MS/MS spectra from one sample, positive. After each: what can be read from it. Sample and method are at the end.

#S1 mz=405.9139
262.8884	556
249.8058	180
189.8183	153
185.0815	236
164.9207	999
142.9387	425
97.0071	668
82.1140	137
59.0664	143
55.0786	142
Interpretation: Reads as inorganic or metal-containing ion. (p = 0.80) The spectrum may be mixed. tR 33.8 min. CE 27.5.

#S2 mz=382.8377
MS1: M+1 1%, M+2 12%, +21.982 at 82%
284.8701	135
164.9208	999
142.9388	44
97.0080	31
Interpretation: Reads as inorganic or metal-containing ion. (p = 0.80). tR 33.8 min. CE 27.5.

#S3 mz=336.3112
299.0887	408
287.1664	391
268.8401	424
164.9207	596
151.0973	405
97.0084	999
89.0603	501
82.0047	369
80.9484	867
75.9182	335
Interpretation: Tentative composition C18H42NO4+. The call may need more than this one scan. Much of the strong signal is not assigned to this ion. The spectrum may be mixed. tR 34.8 min. CE 27.5.

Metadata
Organism or sample type: Homo sapiens
Mass spectrometer: Thermo Q Exactive Orbitrap
Strain: TERT-hWA
Time: day 6
Treatment: adipogenic differentiation cocktail
Material: Adipocyte spheroids
Method: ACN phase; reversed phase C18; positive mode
Extract: ACN phase
Study: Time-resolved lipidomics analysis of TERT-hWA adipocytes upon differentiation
